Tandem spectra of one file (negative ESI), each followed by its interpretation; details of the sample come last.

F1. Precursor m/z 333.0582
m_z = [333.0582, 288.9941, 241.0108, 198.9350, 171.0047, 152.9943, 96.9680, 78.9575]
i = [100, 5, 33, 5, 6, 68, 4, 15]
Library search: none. Tentative formulas, best first: C10H14N4O7P- 0.27. Precursor loses C6H12O6 to 152.9943. RT 9.9 min. Collision energy 30.

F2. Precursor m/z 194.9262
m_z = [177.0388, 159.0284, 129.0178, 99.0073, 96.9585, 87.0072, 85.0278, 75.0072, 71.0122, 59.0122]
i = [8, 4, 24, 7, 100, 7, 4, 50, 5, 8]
Possibly a dimer of the ion at 96.9585. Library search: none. No formula scored well. The spectrum may be mixed. RT 10.1 min. Collision energy 30.

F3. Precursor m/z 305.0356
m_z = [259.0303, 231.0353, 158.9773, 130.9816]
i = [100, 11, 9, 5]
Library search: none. Tentative formulas, best first: C8H9N4O9- 0.12. RT 10.1 min. Collision energy 30.

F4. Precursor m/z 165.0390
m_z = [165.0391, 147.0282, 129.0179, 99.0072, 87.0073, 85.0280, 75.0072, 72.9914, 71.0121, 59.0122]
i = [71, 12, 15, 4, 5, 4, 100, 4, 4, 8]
label = ["C5H9O6- precursor", "C5H7O5- loss of H2O", "C5H5O4- loss of 2 H2O", "C4H3O3- loss of CH6O3", "C3H3O3- loss of C2H6O3", "C4H5O2- loss of CH4O4", "C2H3O3- loss of C3H6O3", "C2HO3- loss of C3H8O3", "C3H3O2- loss of C2H6O4", ""]
Likely Xylonic acid, O=C(O)C(O)C(O)C(O)CO (C5H10O6, [M-H]-). Class: Organooxygen compounds. RT 10.4 min. Collision energy 30.
Possible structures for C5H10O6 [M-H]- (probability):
  Xylonic acid, O=C(O)C(O)C(O)C(O)CO: 0.80
  none of these: 0.20

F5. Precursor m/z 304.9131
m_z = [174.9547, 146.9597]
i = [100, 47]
Reads as inorganic or metal-containing ion. A better scan would help confirm this. RT 10.5 min. Collision energy 30.

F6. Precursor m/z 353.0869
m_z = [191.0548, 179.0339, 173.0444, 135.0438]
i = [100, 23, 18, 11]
label = ["C7H11O6- quinate", "C9H7O4- caffeate", "C7H9O5- from *C1CC(O)(C(=O)O)CC(O)C1O", "C8H7O2- from *C=Cc1ccc(O)c(O)c1"]
Likely Chlorogenic Acid, O=C(C=Cc1ccc(O)c(O)c1)OC1CC(O)(C(=O)O)CC(O)C1O (C16H18O9, [M-H]-). RT 12.7 min. Collision energy 30.
Possible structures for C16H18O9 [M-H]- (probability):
  Chlorogenic Acid, O=C(C=Cc1ccc(O)c(O)c1)OC1CC(O)(C(=O)O)CC(O)C1O: 0.84
  Cryptochlorogenic acid, O=C(C=Cc1ccc(O)c(O)c1)OC1C(O)CC(O)(C(=O)O)CC1O: 0.04
  none of these: 0.12

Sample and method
Organism or sample type: Homo sapiens
Instrument: Thermo Q Exactive Plus Orbitrap
Preparation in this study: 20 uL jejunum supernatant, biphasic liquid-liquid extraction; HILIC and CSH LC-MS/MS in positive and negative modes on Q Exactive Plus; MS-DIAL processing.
Material: jejunum lumen supernatant
Time: time point 15
Method: HILIC, negative mode
Run details: factor: Time point 15
Dataset: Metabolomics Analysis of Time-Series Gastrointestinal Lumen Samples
